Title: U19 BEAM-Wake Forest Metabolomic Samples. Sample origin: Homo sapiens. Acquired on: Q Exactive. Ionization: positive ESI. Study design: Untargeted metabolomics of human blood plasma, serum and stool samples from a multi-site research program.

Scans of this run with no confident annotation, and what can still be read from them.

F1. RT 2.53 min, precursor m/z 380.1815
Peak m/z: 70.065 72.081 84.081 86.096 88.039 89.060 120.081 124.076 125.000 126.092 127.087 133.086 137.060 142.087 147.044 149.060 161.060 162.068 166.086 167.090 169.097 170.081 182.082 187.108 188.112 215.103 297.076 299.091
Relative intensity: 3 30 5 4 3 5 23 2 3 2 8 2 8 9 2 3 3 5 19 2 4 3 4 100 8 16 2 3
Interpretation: Tentatively Asp-Val-Phe, CC(C)C(NC(=O)C(N)CC(=O)O)C(=O)NC(Cc1ccccc1)C(=O)O or a related isomer (C18H25N3O6, [M+H]+). Class: Polypeptides. Estimated probability 0.65.
Structure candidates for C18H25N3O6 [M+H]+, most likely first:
  Asp-Val-Phe, CC(C)C(NC(=O)C(N)CC(=O)O)C(=O)NC(Cc1ccccc1)C(=O)O: 0.65
  not listed: 0.35
Peak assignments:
  72.081 C4H10N+
  84.081 C5H10N+
  86.096 C5H12N+
  89.060 C4H9O2+
  120.081 C8H10N+
  127.087 C6H11N2O+
  137.060 C8H9O2+
  142.087 C7H12NO2+
  166.086 C9H12NO2+
  169.097 C8H13N2O2+
  187.108 C8H15N2O3+
  215.103 C9H15N2O4+

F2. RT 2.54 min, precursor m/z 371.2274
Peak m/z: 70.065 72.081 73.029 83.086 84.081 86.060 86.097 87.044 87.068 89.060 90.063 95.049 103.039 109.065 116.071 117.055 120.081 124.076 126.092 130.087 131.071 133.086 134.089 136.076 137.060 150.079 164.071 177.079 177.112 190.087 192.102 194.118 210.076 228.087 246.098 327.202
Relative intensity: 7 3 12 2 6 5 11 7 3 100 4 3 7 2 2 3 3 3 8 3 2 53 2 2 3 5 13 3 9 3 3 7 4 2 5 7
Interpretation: Low-mass fragments fit 133.086 C6H13O3+, 126.092 C7H12NO+, 103.039 C4H7O3+, 89.060 C4H9O2+, 87.044 C4H7O2+, 86.097 C5H12N+, 86.060 C4H8NO+, 84.081 C5H10N+, 73.029 C3H5O2+, 70.065 C4H8N+. No formula scored well. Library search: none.

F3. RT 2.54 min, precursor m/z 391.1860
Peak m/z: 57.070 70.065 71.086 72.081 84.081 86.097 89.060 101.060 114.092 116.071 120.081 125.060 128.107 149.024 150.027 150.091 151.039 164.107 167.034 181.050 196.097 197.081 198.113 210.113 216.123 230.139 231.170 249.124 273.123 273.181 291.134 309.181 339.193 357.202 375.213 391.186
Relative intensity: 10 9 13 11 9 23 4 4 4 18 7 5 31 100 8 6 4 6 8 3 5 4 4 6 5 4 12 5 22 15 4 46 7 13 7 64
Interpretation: Low-mass fragments fit 164.107 C10H14NO+, 150.091 C9H12NO+, 128.107 C7H14NO+, 125.060 C7H9O2+, 120.081 C8H10N+, 116.071 C5H10NO2+, 86.097 C5H12N+, 84.081 C5H10N+, 72.081 C4H10N+, 71.086 C5H11+, 70.065 C4H8N+, 57.070 C4H9+. Tentative formulas, best first: C20H27N2O6+ 0.45. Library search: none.

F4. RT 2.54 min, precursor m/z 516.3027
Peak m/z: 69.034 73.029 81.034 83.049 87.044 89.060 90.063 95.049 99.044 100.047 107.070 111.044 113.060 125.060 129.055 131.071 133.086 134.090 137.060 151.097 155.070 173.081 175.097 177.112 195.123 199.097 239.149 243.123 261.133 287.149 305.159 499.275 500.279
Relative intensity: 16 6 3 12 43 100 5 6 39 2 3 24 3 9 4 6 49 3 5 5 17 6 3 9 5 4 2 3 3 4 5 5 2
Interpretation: Tentative composition C22H46NO12+. Estimated probability 0.69.
Structure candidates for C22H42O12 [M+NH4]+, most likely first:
  OCCOCCOCCOCCOC1COC2C(OCCOCCOCCOCCO)COC12: 0.28
  O=C(CCCCC(=O)OCCOCCOCCOCCO)OCCOCCOCCOCCO: 0.06
  OCCOCCOCCOCCOCCOC1COC2C(OCCOCCOCCO)COC12 (in silico): 0.03
  not listed: 0.63
Peak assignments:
  69.034 C4H5O+
  73.029 C3H5O2+
  83.049 C5H7O+
  87.044 C4H7O2+
  89.060 C4H9O2+
  95.049 C6H7O+
  99.044 C5H7O2+
  111.044 C6H7O2+
  125.060 C7H9O2+
  129.055 C6H9O3+
  131.071 C6H11O3+
  133.086 C6H13O3+
  137.060 C8H9O2+
  151.097 C6H15O4+
  155.070 C8H11O3+
  173.081 C8H13O4+
  177.112 C8H17O4+
  195.123 C8H19O5+
  499.275 C22H43O12+ (loss of NH3)

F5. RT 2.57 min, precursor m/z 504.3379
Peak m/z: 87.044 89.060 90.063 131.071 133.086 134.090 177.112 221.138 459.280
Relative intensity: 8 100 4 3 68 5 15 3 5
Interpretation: Tentatively CCOCCOCCOCCOCCOCCOCCOCCOCCOCCOCCO (C22H46O11, [M+NH4]+). Class: Organooxygen compounds. Estimated probability 0.64.
Structure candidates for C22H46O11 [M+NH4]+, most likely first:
  CCOCCOCCOCCOCCOCCOCCOCCOCCOCCOCCO: 0.64
  OCCOCCOCCOCCOCCCCOCCOCCOCCOCCOCCO: 0.03
  not listed: 0.33
Peak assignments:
  87.044 C4H7O2+
  89.060 C4H9O2+
  133.086 C6H13O3+
  177.112 C8H17O4+
  459.280 C20H43O11+ (loss of C2H7N)

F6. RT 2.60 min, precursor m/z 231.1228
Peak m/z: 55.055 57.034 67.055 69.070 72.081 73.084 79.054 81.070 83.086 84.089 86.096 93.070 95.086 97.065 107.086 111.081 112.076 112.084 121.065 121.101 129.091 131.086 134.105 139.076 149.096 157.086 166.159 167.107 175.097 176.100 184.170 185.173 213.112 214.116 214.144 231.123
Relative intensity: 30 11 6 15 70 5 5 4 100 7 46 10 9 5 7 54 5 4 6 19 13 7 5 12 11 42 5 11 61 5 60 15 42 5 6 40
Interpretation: Precursor loses H2O to 213.112, CH2O2 + H2O to 167.107, C6H10O5 to 69.070. Low-mass fragments fit 157.086 C8H13O3+, 139.076 C8H11O2+, 129.091 C7H13O2+, 121.101 C9H13+, 111.081 C7H11O+, 107.086 C8H11+, 95.086 C7H11+, 93.070 C7H9+, 86.096 C5H12N+, 83.086 C6H11+, 72.081 C4H10N+, 69.070 C5H9+, 67.055 C5H7+, 57.034 C3H5O+, 55.055 C4H7+. No formula scored well. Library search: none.

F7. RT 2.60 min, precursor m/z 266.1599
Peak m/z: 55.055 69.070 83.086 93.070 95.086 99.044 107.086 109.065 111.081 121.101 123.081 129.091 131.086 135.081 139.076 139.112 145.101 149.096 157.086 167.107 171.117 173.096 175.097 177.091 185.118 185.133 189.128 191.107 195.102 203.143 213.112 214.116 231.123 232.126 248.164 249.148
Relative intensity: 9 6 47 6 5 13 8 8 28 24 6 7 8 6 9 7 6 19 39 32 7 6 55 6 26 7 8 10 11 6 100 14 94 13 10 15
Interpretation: A weak lead: MG 8:1;O2, C11H20O6, [M+NH4]+. Estimated probability 0.78.
Peak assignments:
  55.055 C4H7+
  69.070 C5H9+
  83.086 C6H11+
  93.070 C7H9+
  95.086 C7H11+
  99.044 C5H7O2+
  107.086 C8H11+
  109.065 C7H9O+
  111.081 C7H11O+
  121.101 C9H13+
  123.081 C8H11O+
  129.091 C7H13O2+
  131.086 C10H11+
  135.081 C9H11O+
  139.076 C8H11O2+
  139.112 C9H15O+
  149.096 C10H13O+
  157.086 C8H13O3+
  167.107 C10H15O2+ (loss of CH9NO4)
  175.097 C8H15O4+ (loss of C3H9NO2)
  177.091 C11H13O2+ (loss of H11NO4)
  185.118 C10H17O3+ (loss of CH7NO3)
  195.102 C11H15O3+ (loss of H9NO3)
  213.112 C11H17O4+ (loss of 2 H2O + NH3)
  231.123 C11H19O5+ (loss of H2O + NH3)

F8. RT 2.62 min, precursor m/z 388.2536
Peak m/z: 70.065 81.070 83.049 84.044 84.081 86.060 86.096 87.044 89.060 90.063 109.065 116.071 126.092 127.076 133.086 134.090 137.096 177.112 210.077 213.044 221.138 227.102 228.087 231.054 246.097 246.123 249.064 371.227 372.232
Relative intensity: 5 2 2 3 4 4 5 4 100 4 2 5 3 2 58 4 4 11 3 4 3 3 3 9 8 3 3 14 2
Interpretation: [M+NH4]+ of C16H34O9, probably Octaethylene glycol, OCCOCCOCCOCCOCCOCCOCCOCCO. Estimated probability 0.86.
Structure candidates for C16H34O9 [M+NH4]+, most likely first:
  Octaethylene glycol, OCCOCCOCCOCCOCCOCCOCCOCCO: 0.86
  not listed: 0.14
Peak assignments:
  89.060 C4H9O2+
  133.086 C6H13O3+
  177.112 C8H17O4+
  371.227 C16H35O9+ (loss of NH3)

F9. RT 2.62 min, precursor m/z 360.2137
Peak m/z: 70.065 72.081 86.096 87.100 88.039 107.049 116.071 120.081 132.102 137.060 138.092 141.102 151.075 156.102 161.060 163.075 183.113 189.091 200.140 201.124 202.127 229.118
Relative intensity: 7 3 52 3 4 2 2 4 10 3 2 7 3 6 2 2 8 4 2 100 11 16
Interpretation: Tentatively Asp-Leu-Ile, CCC(C)C(NC(=O)C(CC(C)C)NC(=O)C(N)CC(=O)O)C(=O)O or a related isomer (C16H29N3O6, [M+H]+). Class: Polypeptides. Estimated probability 0.51.
Structure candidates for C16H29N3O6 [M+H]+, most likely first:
  Asp-Ile-Ile, CCC(C)C(NC(=O)C(NC(=O)C(N)CC(=O)O)C(C)CC)C(=O)O: 0.11
  Asp-Leu-Ile, CCC(C)C(NC(=O)C(CC(C)C)NC(=O)C(N)CC(=O)O)C(=O)O: 0.08
  Asp-Leu-Leu, CC(C)CC(NC(=O)C(CC(C)C)NC(=O)C(N)CC(=O)O)C(=O)O: 0.07
  Asp-Ile-Leu, CCC(C)C(NC(=O)C(N)CC(=O)O)C(=O)NC(CC(C)C)C(=O)O: 0.07
  not listed: 0.67
Peak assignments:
  70.065 C4H8N+
  86.096 C5H12N+
  132.102 C6H14NO2+
  141.102 C7H13N2O+
  156.102 C8H14NO2+
  183.113 C9H15N2O2+
  201.124 C9H17N2O3+
  229.118 C10H17N2O4+

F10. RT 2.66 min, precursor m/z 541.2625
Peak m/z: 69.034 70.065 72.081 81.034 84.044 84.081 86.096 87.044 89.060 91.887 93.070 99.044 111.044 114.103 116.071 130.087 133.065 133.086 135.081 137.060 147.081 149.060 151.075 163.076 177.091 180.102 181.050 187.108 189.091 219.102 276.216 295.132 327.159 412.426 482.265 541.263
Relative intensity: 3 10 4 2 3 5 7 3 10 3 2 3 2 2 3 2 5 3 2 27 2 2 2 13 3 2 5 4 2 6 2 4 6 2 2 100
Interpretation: Low-mass fragments fit 137.060 C8H9O2+, 135.081 C9H11O+, 133.086 C6H13O3+, 130.087 C6H12NO2+, 116.071 C5H10NO2+, 114.103 C5H12N3+, 111.044 C6H7O2+, 99.044 C5H7O2+, 93.070 C7H9+, 89.060 C4H9O2+, 87.044 C4H7O2+, 86.096 C5H12N+, 84.081 C5H10N+, 84.044 C4H6NO+, 81.034 C5H5O+, 72.081 C4H10N+, 70.065 C4H8N+, 69.034 C4H5O+. No formula scored well. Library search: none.

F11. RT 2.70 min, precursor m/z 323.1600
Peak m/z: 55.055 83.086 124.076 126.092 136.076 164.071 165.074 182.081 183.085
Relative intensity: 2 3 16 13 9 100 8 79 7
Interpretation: Tentative composition C16H23N2O5+. Estimated probability 0.51.
Peak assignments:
  124.076 C7H10NO+
  126.092 C7H12NO+
  136.076 C8H10NO+
  164.071 C9H10NO2+
  182.081 C9H12NO3+

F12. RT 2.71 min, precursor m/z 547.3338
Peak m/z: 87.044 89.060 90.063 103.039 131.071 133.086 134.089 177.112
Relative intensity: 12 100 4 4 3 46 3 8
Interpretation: [M+H]+ of C24H50O13, probably dodecaethylene glycol, OCCOCCOCCOCCOCCOCCOCCOCCOCCOCCOCCOCCO. Estimated probability 0.84.
Structure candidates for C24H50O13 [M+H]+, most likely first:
  dodecaethylene glycol, OCCOCCOCCOCCOCCOCCOCCOCCOCCOCCOCCOCCO: 0.84
  not listed: 0.16
Peak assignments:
  87.044 C4H7O2+
  89.060 C4H9O2+
  103.039 C4H7O3+
  133.086 C6H13O3+
  177.112 C8H17O4+

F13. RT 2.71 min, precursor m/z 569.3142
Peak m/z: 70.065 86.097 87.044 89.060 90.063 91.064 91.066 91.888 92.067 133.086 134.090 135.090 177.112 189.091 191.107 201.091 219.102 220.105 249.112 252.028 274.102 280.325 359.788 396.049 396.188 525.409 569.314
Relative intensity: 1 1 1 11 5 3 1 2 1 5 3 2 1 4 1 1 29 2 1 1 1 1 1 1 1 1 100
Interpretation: Tentatively dodecaethylene glycol, OCCOCCOCCOCCOCCOCCOCCOCCOCCOCCOCCOCCO (C24H50O13, [M+Na]+). Another ion of the same compound would help confirm this. Estimated probability 0.51.
Peak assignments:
  87.044 C4H7O2+
  89.060 C4H9O2+
  133.086 C6H13O3+
  189.091 C12H13O2+
  201.091 C13H13O2+
  219.102 C13H15O3+
  569.314 precursor

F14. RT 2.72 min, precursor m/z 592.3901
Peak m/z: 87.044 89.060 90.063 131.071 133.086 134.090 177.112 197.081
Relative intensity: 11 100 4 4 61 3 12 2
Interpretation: Likely formula C26H54O13 ([M+NH4]+, ion C26H58NO13+). Class: Organooxygen compounds. Estimated probability 0.77.
Structure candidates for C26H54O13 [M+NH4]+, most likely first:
  CCOCCOCCOCCOCCOCCOCCOCCOCCOCCOCCOCCOCCO: 0.43
  OCCOCCOCCOCCOCCOCCCCOCCOCCOCCOCCOCCOCCO: 0.05
  not listed: 0.52
Peak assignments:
  87.044 C4H7O2+
  89.060 C4H9O2+
  133.086 C6H13O3+
  177.112 C8H17O4+

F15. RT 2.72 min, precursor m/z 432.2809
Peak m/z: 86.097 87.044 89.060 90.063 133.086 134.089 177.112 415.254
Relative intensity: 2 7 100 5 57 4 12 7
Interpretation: [M+NH4]+ of C18H38O10, probably Nonaethylene glycol, OCCOCCOCCOCCOCCOCCOCCOCCOCCO. Estimated probability 0.88.
Structure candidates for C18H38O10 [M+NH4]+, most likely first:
  Nonaethylene glycol, OCCOCCOCCOCCOCCOCCOCCOCCOCCO: 0.88
  not listed: 0.12
Peak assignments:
  87.044 C4H7O2+
  89.060 C4H9O2+
  133.086 C6H13O3+
  177.112 C8H17O4+
  415.254 C18H39O10+ (loss of NH3)

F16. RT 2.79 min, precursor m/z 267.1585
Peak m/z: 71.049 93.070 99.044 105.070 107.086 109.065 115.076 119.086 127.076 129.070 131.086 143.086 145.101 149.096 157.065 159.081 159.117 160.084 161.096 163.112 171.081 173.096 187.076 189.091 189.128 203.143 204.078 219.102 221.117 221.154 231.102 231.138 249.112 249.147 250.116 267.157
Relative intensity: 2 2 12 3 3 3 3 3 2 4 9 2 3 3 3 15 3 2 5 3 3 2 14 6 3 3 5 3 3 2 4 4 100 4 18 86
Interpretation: Low-mass fragments fit 131.086 C10H11+, 99.044 C5H7O2+. No formula scored well. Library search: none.
